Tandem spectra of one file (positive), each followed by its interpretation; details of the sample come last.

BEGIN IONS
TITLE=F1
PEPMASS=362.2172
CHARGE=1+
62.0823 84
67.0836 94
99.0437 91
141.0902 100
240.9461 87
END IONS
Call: Ion formula probably C17H32NO7+. A better scan would help confirm this. Retention 6.6 min. CE 30.

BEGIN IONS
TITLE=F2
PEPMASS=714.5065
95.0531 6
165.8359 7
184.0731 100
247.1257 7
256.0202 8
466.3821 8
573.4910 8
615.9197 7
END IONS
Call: Ion formula probably C39H73NO8P+. Class: Glycerophospholipids. Confidence 0.81. Retention 6.6 min. CE 30.
Peaks: 184.0731 C5H15NO4P+

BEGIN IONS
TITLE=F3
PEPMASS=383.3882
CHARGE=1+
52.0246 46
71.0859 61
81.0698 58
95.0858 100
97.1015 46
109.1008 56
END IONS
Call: Likely formula C25H50O2 ([M+H]+, ion C25H51O2+). Confidence 0.89. Retention 6.6 min. CE 30.
Peaks: 109.1008 C8H13+ | 97.1015 C7H13+ | 95.0858 C7H11+ | 81.0698 C6H9+ | 71.0859 C5H11+

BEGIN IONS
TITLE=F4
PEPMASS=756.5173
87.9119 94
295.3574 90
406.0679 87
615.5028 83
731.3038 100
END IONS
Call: Ion formula probably C41H75NO9P+. Some main peaks are unassigned, so the spectrum may be mixed. Retention 6.6 min. CE 30.

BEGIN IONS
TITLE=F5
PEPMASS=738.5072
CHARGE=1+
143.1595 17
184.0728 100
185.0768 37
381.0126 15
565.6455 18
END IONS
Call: Ion formula probably C41H73NO8P+. Confidence 0.83. Retention 6.6 min. CE 30.
Peaks: 184.0728 C5H15NO4P+

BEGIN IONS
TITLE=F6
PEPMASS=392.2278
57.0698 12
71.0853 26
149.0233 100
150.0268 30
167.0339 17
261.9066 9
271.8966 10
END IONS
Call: Ion formula probably C18H34NO8+. Another ion of the same compound would help confirm this. Confidence 0.63. The spectrum may be mixed. Retention 6.6 min. CE 30.
Peaks: 167.0339 C8H7O4+ | 149.0233 C8H5O3+ | 71.0853 C5H11+ | 57.0698 C4H9+

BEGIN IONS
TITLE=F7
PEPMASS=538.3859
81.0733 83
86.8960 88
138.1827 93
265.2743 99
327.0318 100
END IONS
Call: Composition C27H57NO7P+; not identified further. A better scan would help confirm this. Some main peaks are unassigned, so the spectrum may be mixed. Retention 6.6 min. CE 30.

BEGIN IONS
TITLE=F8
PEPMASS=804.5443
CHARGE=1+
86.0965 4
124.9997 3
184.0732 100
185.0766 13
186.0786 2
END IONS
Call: Ion formula probably C46H77NO8P+. What was isolated is the M+2 isotope of that ion. Confidence 0.89. Retention 6.6 min. CE 30.

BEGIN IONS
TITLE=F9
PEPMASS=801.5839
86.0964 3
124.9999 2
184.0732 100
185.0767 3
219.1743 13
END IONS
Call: Likely the lipid PC 36:3;O (C44H82NO9P, [M+H]+). What was isolated is the M+1 isotope of that ion. Confidence 0.77. Retention 6.6 min. CE 30.

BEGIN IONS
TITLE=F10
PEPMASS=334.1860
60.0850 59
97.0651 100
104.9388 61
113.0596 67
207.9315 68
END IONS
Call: Composition C15H28NO7+; not identified further. A better scan would help confirm this. Some main peaks are unassigned, so the spectrum may be mixed. Retention 6.6 min. CE 30.

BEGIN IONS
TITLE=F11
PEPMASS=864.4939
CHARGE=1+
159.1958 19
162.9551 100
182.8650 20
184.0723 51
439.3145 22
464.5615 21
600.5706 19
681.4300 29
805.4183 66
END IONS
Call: Likely the lipid PC 40:10 (C48H76NO8P, [M+K]+). Another ion of the same compound would help confirm this. Confidence 0.84. Retention 6.6 min. CE 30.
Peaks: 805.4183 C45H67KO8P+ (C3H9N lost) | 681.4300 C46H60KNO+• | 162.9551 C2H5KO4P+

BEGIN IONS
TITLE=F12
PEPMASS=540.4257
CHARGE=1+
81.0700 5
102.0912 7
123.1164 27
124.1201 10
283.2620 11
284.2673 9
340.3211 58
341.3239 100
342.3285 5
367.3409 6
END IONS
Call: Likely formula C31H57NO6 ([M+H]+, ion C31H58NO6+). Retention 6.6 min. CE 30.

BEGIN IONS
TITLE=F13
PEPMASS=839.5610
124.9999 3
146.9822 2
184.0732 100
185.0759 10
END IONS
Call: Composition C46H81NO10P+; not identified further. What was isolated is the M+1 isotope of that ion. Confidence 0.96. Retention 6.6 min. CE 30.

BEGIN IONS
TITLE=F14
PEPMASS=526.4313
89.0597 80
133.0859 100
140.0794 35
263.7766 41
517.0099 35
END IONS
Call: Ion formula probably C27H60NO8+. Confidence 0.62. Retention 6.6 min. CE 30.

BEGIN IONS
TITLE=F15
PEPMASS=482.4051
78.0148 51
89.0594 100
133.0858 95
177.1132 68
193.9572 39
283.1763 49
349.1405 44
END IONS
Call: Composition C25H56NO7+; not identified further. A better scan would help confirm this. Retention 6.7 min. CE 30.

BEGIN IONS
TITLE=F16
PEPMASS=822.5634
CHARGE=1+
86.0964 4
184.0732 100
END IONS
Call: Ion formula probably C44H82NNaO9P+. Another ion of the same compound would help confirm this. Confidence 0.81. Retention 6.7 min. CE 30.
Peaks: 86.0964 C5H12N+

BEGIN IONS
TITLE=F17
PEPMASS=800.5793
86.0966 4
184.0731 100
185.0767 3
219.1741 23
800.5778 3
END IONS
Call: Likely the lipid PC 36:3;O (C44H82NO9P, [M+H]+). Confidence 0.82. Retention 6.7 min. CE 30.
Peaks: 800.5778 C44H83NO9P+ (precursor) | 219.1741 C15H23O+ | 184.0731 C5H15NO4P+

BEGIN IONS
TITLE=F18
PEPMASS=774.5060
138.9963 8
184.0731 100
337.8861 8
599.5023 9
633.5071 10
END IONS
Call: Ion formula probably C42H74NNaO8P+. Another ion of the same compound would help confirm this. Confidence 0.81. Retention 6.7 min. CE 30.
Peaks: 599.5023 C39H67O4+ (C3H7NNaO4P lost)

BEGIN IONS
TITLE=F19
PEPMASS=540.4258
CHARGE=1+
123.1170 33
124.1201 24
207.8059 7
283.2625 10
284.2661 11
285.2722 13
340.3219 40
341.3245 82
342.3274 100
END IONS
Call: Composition C31H58NO6+; not identified further. A better scan would help confirm this. Retention 6.7 min. CE 30.

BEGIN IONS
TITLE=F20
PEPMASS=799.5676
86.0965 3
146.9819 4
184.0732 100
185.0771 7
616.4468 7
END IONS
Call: Likely the lipid PC 36:4;O (C44H80NO9P, [M+H]+). What was isolated is the M+1 isotope of that ion. Confidence 0.88. Retention 6.7 min. CE 30.

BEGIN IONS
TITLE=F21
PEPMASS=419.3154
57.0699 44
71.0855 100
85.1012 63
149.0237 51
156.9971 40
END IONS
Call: Likely formula C26H42O4 ([M+H]+, ion C26H43O4+). Class: Benzene and substituted derivatives. Confidence 0.85. Retention 6.7 min. CE 30.
Ranked candidates for C26H42O4 [M+H]+: 0.32 Maxacalcitol, C=C1C(=CC=C2CCCC3(C)C2CCC3C(C)OCCC(C)(C)O)CC(O)CC1O | 0.13 Diisononyl phthalate, CC(C)CCCCCCOC(=O)c1ccccc1C(=O)OCCCCCCC(C)C | 0.55 not listed
Peaks: 149.0237 C8H5O3+ | 85.1012 C6H13+ | 71.0855 C5H11+ | 57.0699 C4H9+

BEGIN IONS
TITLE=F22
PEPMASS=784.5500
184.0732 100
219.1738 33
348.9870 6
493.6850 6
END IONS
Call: Ion formula probably C43H79NO9P+. Retention 6.7 min. CE 30.
Peaks: 219.1738 C15H23O+ | 184.0732 C5H15NO4P+

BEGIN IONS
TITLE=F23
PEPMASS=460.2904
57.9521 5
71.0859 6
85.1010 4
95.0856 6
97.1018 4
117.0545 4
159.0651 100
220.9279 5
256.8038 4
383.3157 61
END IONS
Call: Small ions: 159.0651 C7H11O4+, 95.0856 C7H11+, 71.0859 C5H11+. Retention 6.7 min. CE 30.

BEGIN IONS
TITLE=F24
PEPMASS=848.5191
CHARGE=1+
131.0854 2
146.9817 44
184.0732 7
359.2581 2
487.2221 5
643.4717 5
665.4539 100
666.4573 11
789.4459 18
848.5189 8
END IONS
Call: Likely the lipid PC 40:10 (C48H76NO8P, [M+Na]+). Confidence 0.75. Retention 6.7 min. CE 30.
Peaks: 848.5189 C48H76NNaO8P+ (precursor) | 789.4459 C45H67NaO8P+ (C3H9N lost) | 643.4717 C43H63O4+ | 487.2221 C25H37NaO6P+ | 146.9817 C2H5NaO4P+

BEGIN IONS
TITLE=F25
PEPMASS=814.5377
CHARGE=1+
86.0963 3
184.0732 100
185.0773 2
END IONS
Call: Ion formula probably C45H78NNaO8P+. Confidence 0.67. Retention 6.7 min. CE 30.

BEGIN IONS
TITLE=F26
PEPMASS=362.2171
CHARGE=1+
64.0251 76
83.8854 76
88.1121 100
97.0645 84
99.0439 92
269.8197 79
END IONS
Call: Composition C17H32NO7+; not identified further. A better scan would help confirm this. Confidence 0.91. Retention 6.7 min. CE 30.
Peaks: 99.0439 C5H7O2+ | 97.0645 C6H9O+

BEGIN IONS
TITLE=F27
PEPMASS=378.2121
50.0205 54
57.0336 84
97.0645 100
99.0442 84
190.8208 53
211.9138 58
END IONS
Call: Likely formula C17H28O8 ([M+NH4]+, ion C17H32NO8+). A better scan would help confirm this. Confidence 0.86. Retention 6.7 min. CE 30.
Ranked candidates for C17H28O8 [M+NH4]+: 0.34 C(OCC(COCC1CO1)(COCC1CO1)COCC1CO1)C1CO1 | 0.05 CCC(=O)OCC(COC(=O)CC)(COC(=O)CC)COC(=O)CC | 0.61 not listed
Peaks: 99.0442 C5H7O2+ | 97.0645 C6H9O+ | 57.0336 C3H5O+

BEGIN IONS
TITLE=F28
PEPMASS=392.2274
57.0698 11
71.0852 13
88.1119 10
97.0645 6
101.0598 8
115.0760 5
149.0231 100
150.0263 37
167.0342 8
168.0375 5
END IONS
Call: Ion formula probably C18H34NO8+. This spectrum alone may not be enough to confirm it. Confidence 0.55. The spectrum may be mixed. Retention 6.7 min. CE 30.
Peaks: 167.0342 C8H7O4+ | 149.0231 C8H5O3+ | 115.0760 C6H11O2+ | 101.0598 C5H9O2+ | 97.0645 C6H9O+ | 71.0852 C5H11+ | 57.0698 C4H9+

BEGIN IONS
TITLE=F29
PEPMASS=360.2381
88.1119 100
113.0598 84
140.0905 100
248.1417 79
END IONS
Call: Ion formula probably C18H34NO6+. A better scan would help confirm this. Confidence 0.88. The spectrum may be mixed. Retention 6.7 min. CE 30.
Peaks: 113.0598 C6H9O2+ | 88.1119 C5H14N+

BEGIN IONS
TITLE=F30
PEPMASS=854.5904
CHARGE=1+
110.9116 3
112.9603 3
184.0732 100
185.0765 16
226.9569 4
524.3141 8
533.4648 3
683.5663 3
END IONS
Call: A weak lead: PS 41:4, C47H84NO10P, [M+H]+. A better scan would help confirm this. Confidence 0.67. Retention 6.7 min. CE 30.
Peaks: 524.3141 C28H47NO6P+ | 184.0732 C5H15NO4P+

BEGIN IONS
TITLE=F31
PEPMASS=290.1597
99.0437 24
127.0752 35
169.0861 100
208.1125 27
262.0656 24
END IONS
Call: Likely formula C13H20O6 ([M+NH4]+, ion C13H24NO6+). A better scan would help confirm this. Confidence 0.83. Retention 6.7 min. CE 30.
Peaks: 169.0861 C9H13O3+ (C4H11NO3 lost) | 127.0752 C7H11O2+ (C6H13NO4 lost) | 99.0437 C5H7O2+ (C8H17NO4 lost)

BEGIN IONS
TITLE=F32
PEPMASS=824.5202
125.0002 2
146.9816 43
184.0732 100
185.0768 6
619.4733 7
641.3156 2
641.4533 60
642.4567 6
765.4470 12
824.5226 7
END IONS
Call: Ion formula probably C43H80KNO9P+. Retention 6.7 min. CE 30.
Peaks: 824.5226 C43H80KNO9P+ (precursor) | 765.4470 C40H71KO9P+ (C3H9N lost)

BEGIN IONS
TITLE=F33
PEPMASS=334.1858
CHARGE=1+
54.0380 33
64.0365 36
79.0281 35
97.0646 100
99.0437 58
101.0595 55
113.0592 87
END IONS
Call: Ion formula probably C15H28NO7+. A better scan would help confirm this. Confidence 0.89. Retention 6.7 min. CE 30.
Peaks: 113.0592 C6H9O2+ | 101.0595 C5H9O2+ | 99.0437 C5H7O2+ | 97.0646 C6H9O+

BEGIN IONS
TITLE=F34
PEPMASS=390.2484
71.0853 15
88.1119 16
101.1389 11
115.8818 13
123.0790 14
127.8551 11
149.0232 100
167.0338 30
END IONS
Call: Small ions: 88.1119 C5H14N+, 71.0853 C5H11+. Retention 6.7 min. CE 30.

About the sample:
MS platform: Thermo Orbitrap ID-X Tribrid
This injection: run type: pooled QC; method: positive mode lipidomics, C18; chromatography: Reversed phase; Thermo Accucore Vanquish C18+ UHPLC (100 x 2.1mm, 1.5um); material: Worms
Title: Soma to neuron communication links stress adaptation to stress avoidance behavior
